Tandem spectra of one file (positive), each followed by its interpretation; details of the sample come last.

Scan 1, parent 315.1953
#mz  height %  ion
315.1947  100  C20H27O3+ precursor
187.1112  40  C13H15O+
199.1121  6  C14H15O+
171.0810  6
213.1272  6  C15H17O+
209.1315  5  C16H17+
269.1898  5  C19H25O+ (CH2O2 lost)
279.2345  4
251.1783  3  C19H23+ (CH2O2 + H2O lost)
188.1167  3
145.0657  3
295.2229  3
227.1439  3
261.2221  2
157.0639  2  C11H9O+
95.0859  2
147.0766  2
253.1930  2
[M+H]+ of C20H26O3; best candidate, uncertain: CC(C)c1ccc2c(c1)C(=O)CC1C(C)(C(=O)O)CCCC21C. Likely class: Prenol lipids. (p = 0.65). Observed at 5.5 min.
Structure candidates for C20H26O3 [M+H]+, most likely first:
  CC(C)c1ccc2c(c1)C(=O)CC1C(C)(C(=O)O)CCCC21C: 65%
  CC(C)c1ccc2c(c1)C(=O)CC1C(C)(C)CCCC21C(=O)O: 6%
  CC(C)c1ccc2c(c1)C(=O)CC1C(C)(OC=O)CCCC21C: 5%
  CC(C)c1ccc2c(c1)CC(=O)C1C(C)(C(=O)O)CCCC21C: 4%
  CC(C)c1ccc2c(c1)C(=O)CC1(C)C(C(=O)O)CCCC21C: 4%
  something else: 16%

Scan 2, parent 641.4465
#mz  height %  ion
101.0595  100  C5H9O2+
217.1466  17
159.1003  12  C8H15O3+
227.1266  9  C12H19O4+
381.2300  9
117.0906  8  C6H13O2+
259.1659  7
638.3457  6
399.2364  5
233.1791  5
275.1813  5
453.2419  5
621.3322  5
625.4092  5
637.4348  4
121.1001  4
460.3723  4
455.3042  4
Ion formula probably C32H65O12+. (p = 0.85). Observed at 5.5 min.

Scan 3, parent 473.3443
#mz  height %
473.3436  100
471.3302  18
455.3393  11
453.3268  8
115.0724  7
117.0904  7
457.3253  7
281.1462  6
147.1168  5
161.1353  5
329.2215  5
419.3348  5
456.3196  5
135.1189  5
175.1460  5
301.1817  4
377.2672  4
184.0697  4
Low-mass fragments fit 147.1168 C11H15+, 117.0904 C6H13O2+. Observed at 5.6 min.

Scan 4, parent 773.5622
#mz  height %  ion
117.0904  100  C6H13O2+
175.1325  84  C9H19O3+
233.1750  57  C12H25O4+
291.2173  33
773.5662  26  C39H81O14+ precursor
349.2570  16  C18H37O6+
407.3012  14
115.0746  12  C6H11O2+
176.1360  9
234.1764  8
118.0935  8
465.3396  7
350.2632  4
101.0948  4
523.3860  4
99.0814  4
159.1366  4
292.2224  3
[M+H]+ of C39H80O14; best candidate, uncertain: CC(O)COC(C)COC(C)COC(C)COC(C)COC(C)COC(C)COC(C)COC(C)COC(C)COC(C)COC(C)COC(C)CO. (p = 0.69). Observed at 5.7 min.
Structure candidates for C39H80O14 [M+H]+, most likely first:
  CC(O)COC(C)COC(C)COC(C)COC(C)COC(C)COC(C)COC(C)COC(C)COC(C)COC(C)COC(C)COC(C)CO: 69%
  something else: 31%

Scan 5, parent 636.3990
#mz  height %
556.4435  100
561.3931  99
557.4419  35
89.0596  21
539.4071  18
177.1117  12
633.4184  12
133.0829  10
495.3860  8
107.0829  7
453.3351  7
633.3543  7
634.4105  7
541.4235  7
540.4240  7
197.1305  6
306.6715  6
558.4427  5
Ion formula probably C28H62NO12S+. This scan alone may not settle the call. Observed at 5.7 min.

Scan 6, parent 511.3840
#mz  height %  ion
133.0858  100  C6H13O3+
371.2262  95  C16H35O9+
177.1122  75  C8H17O4+
89.0602  68  C4H9O2+
511.3810  53  C26H55O9+ precursor
429.3153  36
509.3079  31
372.2316  30
85.1008  27  C6H13+
221.1355  23
495.3899  21
141.1636  20  C10H21+
265.1705  18
496.3863  17
134.0903  15
495.4188  15
509.3703  14
493.3175  14
Likely formula C26H54O9 ([M+H]+, ion C26H55O9+). (p = 0.83). Observed at 5.7 min.
Structure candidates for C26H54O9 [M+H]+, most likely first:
  CCCCCCCCCCOCCOCCOCCOCCOCCOCCOCCOCCO: 38%
  CCCCCCC(CCC)OCCOCCOCCOCCOCCOCCOCCOCCO: 5%
  CCCCCCCCCCC(O)COCCOCCOCCOCCOCCOCCOCCO: 4%
  something else: 53%

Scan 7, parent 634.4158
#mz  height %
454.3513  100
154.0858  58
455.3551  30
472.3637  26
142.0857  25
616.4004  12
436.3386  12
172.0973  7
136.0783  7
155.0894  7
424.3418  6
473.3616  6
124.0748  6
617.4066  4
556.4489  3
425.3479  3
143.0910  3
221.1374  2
Losses from the precursor: C6H12O6 to 454.3513. Low-mass fragments fit 154.0858 C8H12NO2+, 142.0857 C7H12NO2+. Observed at 5.8 min.

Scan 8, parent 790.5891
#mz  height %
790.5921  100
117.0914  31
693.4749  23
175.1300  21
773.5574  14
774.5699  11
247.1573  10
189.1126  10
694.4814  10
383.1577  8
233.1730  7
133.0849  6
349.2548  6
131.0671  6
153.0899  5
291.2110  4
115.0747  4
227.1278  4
Low-mass fragments fit 115.0747 C6H11O2+. Observed at 5.7 min.

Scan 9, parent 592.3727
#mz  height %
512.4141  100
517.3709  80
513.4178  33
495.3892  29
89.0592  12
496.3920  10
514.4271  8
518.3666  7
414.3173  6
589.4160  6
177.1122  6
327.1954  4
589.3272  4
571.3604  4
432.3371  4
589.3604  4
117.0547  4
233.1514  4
Ion formula probably C26H58NO11S+. This ion alone may not settle the call. Observed at 5.8 min.

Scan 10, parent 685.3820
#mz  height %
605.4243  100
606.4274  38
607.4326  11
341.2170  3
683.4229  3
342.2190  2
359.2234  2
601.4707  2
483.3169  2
Likely formula C30H62O13S ([M+Na]+, ion C30H62NaO13S+). Observed at 5.8 min.

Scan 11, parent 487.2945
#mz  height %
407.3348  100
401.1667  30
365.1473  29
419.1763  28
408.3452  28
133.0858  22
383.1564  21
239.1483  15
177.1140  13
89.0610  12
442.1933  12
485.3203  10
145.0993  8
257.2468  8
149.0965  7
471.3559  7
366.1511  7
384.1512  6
Low-mass fragments fit 133.0858 C6H13O3+. Possible markers: 133.0858 (polyethylene glycol unit). Observed at 5.6 min.

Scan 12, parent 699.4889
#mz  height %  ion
101.0598  100  C5H9O2+
217.1407  30
605.4278  15
159.1015  15  C8H15O3+
102.0627  8
697.4244  8
175.1312  7
275.1891  7
699.4896  7  C35H71O13+ precursor
213.1861  5
117.0885  5
606.4289  4
363.2048  4
621.3945  4
696.4666  3
697.4751  3
227.1219  3
85.0655  2
Likely formula C35H70O13 ([M+H]+, ion C35H71O13+). (p = 0.81). Observed at 5.8 min.

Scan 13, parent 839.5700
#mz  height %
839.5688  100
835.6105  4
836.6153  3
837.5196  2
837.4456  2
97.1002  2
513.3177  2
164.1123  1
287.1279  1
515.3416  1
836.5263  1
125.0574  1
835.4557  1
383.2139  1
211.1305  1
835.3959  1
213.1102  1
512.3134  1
Ion formula probably C41H84NaO15+. This ion alone may not settle the call. Observed at 5.6 min.

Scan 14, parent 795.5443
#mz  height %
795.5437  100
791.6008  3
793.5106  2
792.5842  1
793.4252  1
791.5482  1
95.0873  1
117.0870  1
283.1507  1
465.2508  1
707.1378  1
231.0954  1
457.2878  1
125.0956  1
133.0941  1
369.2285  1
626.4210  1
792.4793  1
Ion formula probably C39H80NaO14+. This ion alone may not settle the call. Observed at 5.6 min.

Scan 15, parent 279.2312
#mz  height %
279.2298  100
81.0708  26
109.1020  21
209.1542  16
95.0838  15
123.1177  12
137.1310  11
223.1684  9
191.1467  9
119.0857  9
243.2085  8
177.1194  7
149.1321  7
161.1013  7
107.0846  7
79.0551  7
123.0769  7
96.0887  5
Ion formula probably C18H31O2+. Observed at 5.8 min.

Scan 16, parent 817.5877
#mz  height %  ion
117.0903  100  C6H13O2+
175.1321  77  C9H19O3+
233.1747  32  C12H25O4+
103.0755  22  C5H11O2+
349.2613  22
817.5934  21  C41H85O15+ precursor
219.1577  19  C11H23O4+
407.3043  19
161.1173  19  C8H17O3+
291.2281  15
815.4911  14
176.1376  13
430.3212  12  C31H42O+•
335.2405  12
184.0737  10
115.0764  8
231.1559  8
277.2056  8
Likely formula C41H84O15 ([M+H]+, ion C41H85O15+). (p = 0.75). Observed at 5.6 min.
Structure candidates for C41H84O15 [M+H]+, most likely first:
  CCOCC(O)COC(C)COC(C)COC(C)COC(C)COC(C)COC(C)COC(C)COC(C)COC(C)COC(C)COC(C)COC(C)CO: 38%
  something else: 62%

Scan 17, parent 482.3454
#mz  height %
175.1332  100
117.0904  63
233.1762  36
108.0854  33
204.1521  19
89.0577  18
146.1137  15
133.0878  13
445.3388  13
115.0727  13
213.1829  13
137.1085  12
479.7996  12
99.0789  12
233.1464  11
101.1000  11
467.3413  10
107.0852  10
Low-mass fragments fit 117.0904 C6H13O2+, 107.0852 C8H11+. Observed at 5.9 min.

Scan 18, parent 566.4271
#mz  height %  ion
227.1754  100  C12H23N2O2+
566.4273  69  C30H56N5O5+ precursor
340.2611  60
453.3446  58
199.1809  41  C11H23N2O+
86.0962  24  C5H12N+
295.2374  11  C17H31N2O2+
454.3453  7
228.1748  7  C16H22N+
267.2465  7
213.1805  7
538.4332  6
200.1858  5
408.3255  5  C28H42NO+
117.0906  5  C6H13O2+
341.2572  5
195.0923  5
425.3459  4
[M+H]+ of C30H55N5O5; a weak lead is Viscumamide, CCC(C)C1NC(=O)C(CC(C)C)NC(=O)C(C(C)CC)NC(=O)C(CC(C)C)NC(=O)C(CC(C)C)NC1=O or something close to it. (p = 0.51). Observed at 5.8 min.
Structure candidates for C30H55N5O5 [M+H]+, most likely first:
  CC(C)CC1NC(=O)C(CC(C)C)NC(=O)C(CC(C)C)NC(=O)C(CC(C)C)NC(=O)C(CC(C)C)NC1=O: 19%
  Viscumamide, CCC(C)C1NC(=O)C(CC(C)C)NC(=O)C(C(C)CC)NC(=O)C(CC(C)C)NC(=O)C(CC(C)C)NC1=O: 13%
  Clavatustide C, CCC(C)C1NC(=O)C(CC(C)C)NC(=O)C(CC(C)C)NC(=O)C(CC(C)C)NC(=O)C(C(C)CC)NC1=O: 7%
  Cyclo-(L-Ile-Leu-Leu-Leu-Leu), CCC(C)C1NC(=O)C(CC(C)C)NC(=O)C(CC(C)C)NC(=O)C(CC(C)C)NC(=O)C(CC(C)C)NC1=O: 7%
  something else: 54%

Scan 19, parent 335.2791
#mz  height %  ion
195.1232  100  C8H19O5+
133.0847  48
89.0583  47
196.1236  17
177.1100  15
85.1001  9  C6H13+
335.2759  8  C18H39O5+ precursor
107.0706  8  C4H11O3+
151.0968  8  C6H15O4+
333.2164  4
141.1620  4
99.1154  3
141.0944  3
315.2339  3
193.2154  2
134.0897  2
252.1704  2
Likely formula C18H38O5 ([M+H]+, ion C18H39O5+). This scan alone may not settle the call. (p = 0.75). Observed at 5.7 min.
Structure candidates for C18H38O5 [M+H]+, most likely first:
  2-[2-[2-(2-decoxyethoxy)ethoxy]ethoxy]ethanol, CCCCCCCCCCOCCOCCOCCOCCO: 28%
  2-[2-[2-[2-(3-methylnonoxy)ethoxy]ethoxy]ethoxy]ethanol, CCCCCCC(C)CCOCCOCCOCCOCCO: 3%
  something else: 69%

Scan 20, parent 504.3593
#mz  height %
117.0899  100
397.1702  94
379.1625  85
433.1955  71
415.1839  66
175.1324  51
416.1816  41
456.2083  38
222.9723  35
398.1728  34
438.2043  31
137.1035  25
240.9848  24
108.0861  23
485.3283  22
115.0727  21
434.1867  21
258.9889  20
Unassigned. Observed at 5.8 min.

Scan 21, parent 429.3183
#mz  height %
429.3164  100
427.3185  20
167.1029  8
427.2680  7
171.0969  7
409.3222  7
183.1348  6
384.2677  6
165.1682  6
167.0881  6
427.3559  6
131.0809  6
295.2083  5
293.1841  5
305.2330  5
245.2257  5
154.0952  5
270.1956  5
Low-mass fragments fit 131.0809 C5H11N2O2+. Observed at 5.5 min.

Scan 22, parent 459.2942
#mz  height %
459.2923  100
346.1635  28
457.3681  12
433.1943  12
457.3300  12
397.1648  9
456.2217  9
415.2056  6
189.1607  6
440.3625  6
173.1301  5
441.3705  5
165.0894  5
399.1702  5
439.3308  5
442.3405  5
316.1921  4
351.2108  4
No annotation. Observed at 5.8 min.

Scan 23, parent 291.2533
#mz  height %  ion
151.0968  100  C6H15O4+
89.0598  63
85.1013  25  C6H13+
133.0847  21
252.1862  10
152.1016  9
137.1016  7
200.1555  6
107.0667  6
149.1313  6  C11H17+
89.0342  5
275.1669  5
155.1105  5
141.0690  4
192.1160  4
205.1560  4
93.0702  4  C7H9+
109.0625  4
Likely formula C16H34O4 ([M+H]+, ion C16H35O4+). Likely class: Organooxygen compounds. This scan alone may not settle the call. (p = 0.89). Observed at 5.7 min.
Structure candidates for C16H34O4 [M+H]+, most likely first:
  2-[2-(2-decoxyethoxy)ethoxy]ethanol, CCCCCCCCCCOCCOCCOCCO: 30%
  2-[2-[2-(8-methylnonoxy)ethoxy]ethoxy]ethanol, CC(C)CCCCCCCOCCOCCOCCO: 13%
  2-[2-[2-(7-methylnonoxy)ethoxy]ethoxy]ethanol, CCC(C)CCCCCCOCCOCCOCCO: 5%
  2-[2-[2-(3-methylnonoxy)ethoxy]ethoxy]ethanol, CCCCCCC(C)CCOCCOCCOCCO: 4%
  something else: 48%

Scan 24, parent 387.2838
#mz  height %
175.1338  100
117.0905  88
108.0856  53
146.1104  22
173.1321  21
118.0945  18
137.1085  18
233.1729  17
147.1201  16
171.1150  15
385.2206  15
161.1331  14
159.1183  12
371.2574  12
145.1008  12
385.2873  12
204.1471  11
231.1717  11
Low-mass fragments fit 173.1321 C13H17+, 145.1008 C11H13+, 117.0905 C6H13O2+. Observed at 5.6 min.

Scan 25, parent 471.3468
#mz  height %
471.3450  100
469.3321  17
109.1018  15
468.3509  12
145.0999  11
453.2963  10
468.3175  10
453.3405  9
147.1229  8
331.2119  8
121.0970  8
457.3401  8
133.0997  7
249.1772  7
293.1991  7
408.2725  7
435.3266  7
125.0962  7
The ion is C30H47O4+. Observed at 5.8 min.
